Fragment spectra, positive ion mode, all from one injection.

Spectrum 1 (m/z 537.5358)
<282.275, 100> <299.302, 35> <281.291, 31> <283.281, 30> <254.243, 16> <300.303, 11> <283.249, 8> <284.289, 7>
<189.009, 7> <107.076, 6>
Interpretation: Tentative composition C34H69N2O2+. This scan alone may not settle the call. Some main peaks are unassigned, so the spectrum may be mixed. Retention time: 731 s.

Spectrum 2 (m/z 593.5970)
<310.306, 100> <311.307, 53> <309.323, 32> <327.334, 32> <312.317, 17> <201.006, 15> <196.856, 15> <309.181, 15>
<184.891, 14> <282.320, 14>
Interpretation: Likely formula C38H76N2O2 ([M+H]+, ion C38H77N2O2+). Some main peaks are unassigned, so the spectrum may be mixed. Retention time: 636 s.

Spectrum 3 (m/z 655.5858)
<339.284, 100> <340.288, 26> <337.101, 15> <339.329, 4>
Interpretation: Tentative composition C38H80NaO6+. This scan alone may not settle the call. Retention time: 483 s.

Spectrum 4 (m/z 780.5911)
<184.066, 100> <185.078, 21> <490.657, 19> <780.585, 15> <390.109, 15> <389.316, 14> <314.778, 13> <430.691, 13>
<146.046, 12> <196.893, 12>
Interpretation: Tentatively the lipid PE 40:3 (C45H84NO8P, [M+H-H2O]+). Retention time: 571 s.

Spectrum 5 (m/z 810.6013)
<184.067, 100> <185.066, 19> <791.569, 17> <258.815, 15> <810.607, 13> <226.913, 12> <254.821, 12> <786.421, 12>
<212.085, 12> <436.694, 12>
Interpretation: Tentative composition C46H85NO8P+. Retention time: 516 s.

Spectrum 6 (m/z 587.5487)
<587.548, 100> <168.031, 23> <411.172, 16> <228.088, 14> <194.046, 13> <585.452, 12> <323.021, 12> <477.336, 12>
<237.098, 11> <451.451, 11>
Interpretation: Tentative composition C36H72N2NaO2+. Another ion of the same compound would help confirm this. Retention time: 629 s.

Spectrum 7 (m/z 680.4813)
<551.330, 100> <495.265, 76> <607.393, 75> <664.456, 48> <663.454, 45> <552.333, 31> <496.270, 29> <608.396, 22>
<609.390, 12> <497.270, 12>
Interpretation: Likely Tris(2,4-di-tert-butylphenyl)phosphate, CC(C)(C)c1ccc(OP(=O)(Oc2ccc(C(C)(C)C)cc2C(C)(C)C)Oc2ccc(C(C)(C)C)cc2C(C)(C)C)c(C(C)(C)C)c1 (C42H63O4P, [M+NH4]+). Likely class: Organic phosphoric acids and derivatives. Retention time: 666 s.
Peak assignments: 663.454 = C42H64O4P+; 607.393 = C38H56O4P+; 551.330 = C34H48O4P+; 495.265 = C30H40O4P+
Structure candidates for C42H63O4P [M+NH4]+, most likely first: Tris(2,4-di-tert-butylphenyl)phosphate, CC(C)(C)c1ccc(OP(=O)(Oc2ccc(C(C)(C)C)cc2C(C)(C)C)Oc2ccc(C(C)(C)C)cc2C(C)(C)C)c(C(C)(C)C)c1 (0.78); none of these (0.22)

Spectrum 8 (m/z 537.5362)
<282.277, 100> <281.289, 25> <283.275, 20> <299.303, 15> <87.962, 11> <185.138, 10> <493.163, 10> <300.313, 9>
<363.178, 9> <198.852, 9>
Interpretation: Tentative composition C34H69N2O2+. Retention time: 730 s.

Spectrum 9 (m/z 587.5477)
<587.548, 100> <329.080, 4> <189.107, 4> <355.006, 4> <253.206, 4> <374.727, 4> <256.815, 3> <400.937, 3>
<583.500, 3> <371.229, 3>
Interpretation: Tentative composition C36H72N2NaO2+. Another ion of the same compound would help confirm this. Retention time: 634 s.

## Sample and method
Organism listed for the study: Porites
MS platform: maXis
Sample: method: maXis QTOF
Study: Coral Interface Metabolomics
